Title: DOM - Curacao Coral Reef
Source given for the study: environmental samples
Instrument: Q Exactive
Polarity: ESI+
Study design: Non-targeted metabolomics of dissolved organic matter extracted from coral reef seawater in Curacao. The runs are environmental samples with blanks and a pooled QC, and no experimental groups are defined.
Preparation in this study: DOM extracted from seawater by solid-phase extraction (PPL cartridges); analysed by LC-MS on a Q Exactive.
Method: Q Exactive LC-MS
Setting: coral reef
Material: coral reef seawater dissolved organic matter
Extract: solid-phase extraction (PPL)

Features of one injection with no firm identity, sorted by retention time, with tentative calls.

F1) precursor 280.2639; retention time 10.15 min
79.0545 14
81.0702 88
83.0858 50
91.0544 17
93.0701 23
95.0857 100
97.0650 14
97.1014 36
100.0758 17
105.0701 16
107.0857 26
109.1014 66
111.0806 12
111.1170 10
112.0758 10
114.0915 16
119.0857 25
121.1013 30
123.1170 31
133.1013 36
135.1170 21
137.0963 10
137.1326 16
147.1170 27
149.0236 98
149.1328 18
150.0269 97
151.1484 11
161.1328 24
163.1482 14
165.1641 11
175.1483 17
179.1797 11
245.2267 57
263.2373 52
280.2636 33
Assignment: Tentatively the lipid FA 18:2 amide (C18H33NO, [M+H]+). (p = 0.60)

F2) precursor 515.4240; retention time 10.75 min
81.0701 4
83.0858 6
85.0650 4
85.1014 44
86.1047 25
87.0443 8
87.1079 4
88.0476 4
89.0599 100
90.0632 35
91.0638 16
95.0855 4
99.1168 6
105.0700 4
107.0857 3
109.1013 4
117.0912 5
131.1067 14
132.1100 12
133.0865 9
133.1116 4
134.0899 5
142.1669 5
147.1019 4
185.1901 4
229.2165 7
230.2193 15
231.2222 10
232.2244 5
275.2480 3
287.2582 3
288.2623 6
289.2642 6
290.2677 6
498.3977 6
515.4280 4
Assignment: Fragments with one fitting formula: 133.0865 C6H13O3+, 131.1067 C7H15O2+, 99.1168 C7H15+, 89.0599 C4H9O2+, 87.0443 C4H7O2+, 85.1014 C6H13+, 83.0858 C6H11+. Possible markers: 89.0599 (polyethylene glycol unit).

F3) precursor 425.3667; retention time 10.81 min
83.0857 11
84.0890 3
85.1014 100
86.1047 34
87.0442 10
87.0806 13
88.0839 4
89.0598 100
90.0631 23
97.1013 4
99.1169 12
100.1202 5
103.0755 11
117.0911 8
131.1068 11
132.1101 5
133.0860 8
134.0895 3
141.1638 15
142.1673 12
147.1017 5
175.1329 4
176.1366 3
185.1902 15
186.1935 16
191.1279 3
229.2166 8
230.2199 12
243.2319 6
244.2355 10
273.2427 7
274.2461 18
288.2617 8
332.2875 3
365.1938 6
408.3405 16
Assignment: Tentatively Laureth-5, CCCCCCCCCCCCOCCOCCOCCOCCOCCO or a related isomer (C22H46O6, [M+NH4]+). The selected precursor is its M+1 isotope peak. (p = 0.66)

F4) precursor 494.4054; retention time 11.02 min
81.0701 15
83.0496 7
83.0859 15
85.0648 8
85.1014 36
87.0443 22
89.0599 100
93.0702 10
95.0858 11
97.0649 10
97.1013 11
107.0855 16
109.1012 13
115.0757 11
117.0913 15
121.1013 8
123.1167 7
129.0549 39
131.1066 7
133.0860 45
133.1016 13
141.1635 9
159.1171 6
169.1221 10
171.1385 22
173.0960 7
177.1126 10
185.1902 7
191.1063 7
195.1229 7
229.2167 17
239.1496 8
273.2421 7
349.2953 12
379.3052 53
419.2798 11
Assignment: Tentative composition C26H56NO7+. (p = 0.57)

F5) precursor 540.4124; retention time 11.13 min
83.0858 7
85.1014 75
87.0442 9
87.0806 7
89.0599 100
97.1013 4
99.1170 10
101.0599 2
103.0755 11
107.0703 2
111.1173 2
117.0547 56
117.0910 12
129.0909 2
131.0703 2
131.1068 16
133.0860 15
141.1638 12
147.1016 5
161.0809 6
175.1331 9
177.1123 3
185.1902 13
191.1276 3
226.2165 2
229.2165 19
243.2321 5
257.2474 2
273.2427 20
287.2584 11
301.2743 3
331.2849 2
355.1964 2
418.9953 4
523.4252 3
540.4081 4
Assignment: Tentatively CCCCCCCCCCCCOCCOCCOCCOCCOCCOCCOCC(=O)OC or a related isomer (C27H54O9, [M+NH4]+). (p = 0.50).
Structure candidates for C27H54O9 [M+NH4]+, most likely first: CCCCCCCCCCCCOCCOCCOCCOCCOCCOCCOCC(=O)OC: 41% | CCCCCCCCCCOCCOCCOCCOCCOCCOCCOCCC(=O)OCC: 4% | not listed: 55%

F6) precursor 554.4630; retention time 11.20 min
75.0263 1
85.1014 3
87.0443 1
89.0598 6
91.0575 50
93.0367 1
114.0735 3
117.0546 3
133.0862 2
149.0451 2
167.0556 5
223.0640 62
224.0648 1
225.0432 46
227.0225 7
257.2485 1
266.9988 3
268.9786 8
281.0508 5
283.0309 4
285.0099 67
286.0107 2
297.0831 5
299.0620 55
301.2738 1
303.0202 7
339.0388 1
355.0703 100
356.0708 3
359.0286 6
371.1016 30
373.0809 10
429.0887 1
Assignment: Reads as siloxane background ion. (p = 0.95)

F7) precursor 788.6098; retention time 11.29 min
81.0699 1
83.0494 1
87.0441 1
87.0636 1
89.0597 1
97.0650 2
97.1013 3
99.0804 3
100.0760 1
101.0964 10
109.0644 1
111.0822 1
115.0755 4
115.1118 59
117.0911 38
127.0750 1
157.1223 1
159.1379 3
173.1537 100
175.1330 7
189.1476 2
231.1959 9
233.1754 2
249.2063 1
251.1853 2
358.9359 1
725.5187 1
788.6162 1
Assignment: Fragment formulas: 173.1537 C10H21O2+, 115.1118 C7H15O+. Likely formula C40H82O13 ([M+NH4]+, ion C40H86NO13+). Class: Organooxygen compounds. (p = 0.88).
Structure candidates for C40H82O13 [M+NH4]+, most likely first: CCCCOCC(C)OCC(C)OCC(C)OCC(C)OCC(C)OCC(C)OCC(C)OCC(C)OCC(C)OCC(C)OCC(C)OCC(C)O: 49% | CCCCOC(C)COC(C)COC(C)COC(C)COC(C)COC(C)COC(C)COC(C)COC(C)COC(C)COC(C)COC(C)CO: 15% | not listed: 36%

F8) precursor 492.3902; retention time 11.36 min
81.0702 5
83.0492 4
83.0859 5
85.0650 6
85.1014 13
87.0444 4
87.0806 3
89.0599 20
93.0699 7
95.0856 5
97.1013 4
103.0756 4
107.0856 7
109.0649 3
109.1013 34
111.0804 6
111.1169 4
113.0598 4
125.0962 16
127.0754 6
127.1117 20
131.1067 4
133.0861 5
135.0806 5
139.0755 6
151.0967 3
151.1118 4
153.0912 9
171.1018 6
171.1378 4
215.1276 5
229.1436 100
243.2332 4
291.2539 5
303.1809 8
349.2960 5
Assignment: Tentative composition C26H54NO7+. (p = 0.57)

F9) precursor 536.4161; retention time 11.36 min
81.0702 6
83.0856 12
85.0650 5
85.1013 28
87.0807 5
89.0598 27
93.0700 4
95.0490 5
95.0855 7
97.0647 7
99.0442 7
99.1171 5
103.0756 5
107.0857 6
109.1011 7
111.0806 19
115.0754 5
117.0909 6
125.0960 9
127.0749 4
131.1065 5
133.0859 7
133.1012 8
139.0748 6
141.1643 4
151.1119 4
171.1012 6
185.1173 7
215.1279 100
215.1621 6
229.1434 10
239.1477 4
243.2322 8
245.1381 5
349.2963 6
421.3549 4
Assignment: Tentative composition C28H58NO8+. Another ion of the same compound would help confirm this. (p = 0.58)

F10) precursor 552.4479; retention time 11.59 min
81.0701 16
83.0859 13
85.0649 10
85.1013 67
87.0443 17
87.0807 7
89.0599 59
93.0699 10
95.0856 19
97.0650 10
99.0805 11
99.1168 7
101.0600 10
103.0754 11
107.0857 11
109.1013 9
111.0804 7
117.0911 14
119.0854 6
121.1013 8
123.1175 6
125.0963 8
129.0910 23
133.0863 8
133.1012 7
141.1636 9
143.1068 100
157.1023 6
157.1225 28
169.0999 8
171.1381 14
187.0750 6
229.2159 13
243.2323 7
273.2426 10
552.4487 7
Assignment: Tentative composition C29H62NO8+. (p = 0.54)

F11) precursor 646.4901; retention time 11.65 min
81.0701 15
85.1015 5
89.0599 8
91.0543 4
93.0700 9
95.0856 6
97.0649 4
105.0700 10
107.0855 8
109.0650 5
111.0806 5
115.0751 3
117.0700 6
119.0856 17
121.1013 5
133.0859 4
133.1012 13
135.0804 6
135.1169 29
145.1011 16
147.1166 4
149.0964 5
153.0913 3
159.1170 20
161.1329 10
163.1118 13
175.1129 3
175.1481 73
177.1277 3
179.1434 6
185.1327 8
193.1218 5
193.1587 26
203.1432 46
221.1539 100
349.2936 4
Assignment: Ranked ion formulas (unconfirmed): C35H68NO9+ (score 0.78, explains 100%). Assuming C35H68NO9+: fragment formulas: 221.1539 C14H21O2+, 175.1481 C13H19+.

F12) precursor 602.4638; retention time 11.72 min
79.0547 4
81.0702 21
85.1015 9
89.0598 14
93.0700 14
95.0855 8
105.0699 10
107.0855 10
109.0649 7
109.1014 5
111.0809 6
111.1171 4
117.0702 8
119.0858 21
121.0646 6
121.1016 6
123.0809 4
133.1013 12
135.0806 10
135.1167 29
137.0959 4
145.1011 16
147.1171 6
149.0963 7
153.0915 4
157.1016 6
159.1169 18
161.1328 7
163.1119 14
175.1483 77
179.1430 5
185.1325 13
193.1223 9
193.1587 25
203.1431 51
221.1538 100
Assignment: Ranked ion formulas (unconfirmed): C33H64NO8+ (score 0.82, explains 100%). Fragments with one fitting formula: 163.1119 C11H15O+, 159.1169 C12H15+, 145.1011 C11H13+, 135.1167 C10H15+, 119.0858 C9H11+, 93.0700 C7H9+, 89.0598 C4H9O2+, 81.0702 C6H9+.

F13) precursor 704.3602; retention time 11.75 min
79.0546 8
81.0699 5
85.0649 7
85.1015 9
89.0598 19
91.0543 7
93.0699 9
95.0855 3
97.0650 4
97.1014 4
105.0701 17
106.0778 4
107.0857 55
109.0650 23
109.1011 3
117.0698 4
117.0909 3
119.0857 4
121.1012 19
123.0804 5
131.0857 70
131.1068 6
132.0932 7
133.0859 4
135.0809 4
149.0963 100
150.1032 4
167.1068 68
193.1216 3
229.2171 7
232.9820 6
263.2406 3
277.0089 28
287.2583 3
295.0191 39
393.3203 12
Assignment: Ranked ion formulas (unconfirmed): C32H54N3O14+ (score 0.27, explains 97%). Fragments with one fitting formula: 149.0963 C10H13O+, 131.0857 C10H11+, 121.1012 C9H13+, 109.0650 C7H9O+, 107.0857 C8H11+, 105.0701 C8H9+, 89.0598 C4H9O2+, 85.1015 C6H13+. Possible markers: 89.0598 (polyethylene glycol unit).

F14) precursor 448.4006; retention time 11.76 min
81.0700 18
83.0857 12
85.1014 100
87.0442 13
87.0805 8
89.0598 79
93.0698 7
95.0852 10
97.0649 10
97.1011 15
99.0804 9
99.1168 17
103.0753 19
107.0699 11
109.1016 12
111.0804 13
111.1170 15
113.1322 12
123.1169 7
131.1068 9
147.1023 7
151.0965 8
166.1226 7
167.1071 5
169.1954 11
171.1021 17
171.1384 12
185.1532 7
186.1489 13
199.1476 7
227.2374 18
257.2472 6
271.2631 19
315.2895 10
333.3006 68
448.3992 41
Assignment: Tentative composition C25H54NO5+. (p = 0.82)

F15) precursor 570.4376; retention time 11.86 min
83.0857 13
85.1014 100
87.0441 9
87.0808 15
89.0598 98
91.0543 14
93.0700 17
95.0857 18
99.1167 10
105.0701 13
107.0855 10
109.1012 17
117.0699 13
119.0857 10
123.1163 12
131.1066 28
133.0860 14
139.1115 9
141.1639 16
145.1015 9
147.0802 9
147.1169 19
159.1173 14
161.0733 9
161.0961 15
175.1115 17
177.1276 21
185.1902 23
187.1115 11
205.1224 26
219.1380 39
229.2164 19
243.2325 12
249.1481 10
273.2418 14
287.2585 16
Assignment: Tentative composition C32H60NO7+. (p = 0.62)

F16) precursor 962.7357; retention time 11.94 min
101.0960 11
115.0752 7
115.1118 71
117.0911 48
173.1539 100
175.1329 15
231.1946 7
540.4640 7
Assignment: Tentative composition C49H104NO16+. (p = 0.50).
Structure candidates for C49H100O16 [M+NH4]+, most likely first: CCCCOCC(C)OCC(C)OCC(C)OCC(C)OCC(C)OCC(C)OCC(C)OCC(C)OCC(C)OCC(C)OCC(C)OCC(C)OCC(C)OCC(C)OCC(C)O (in silico): 13% | not listed: 87%
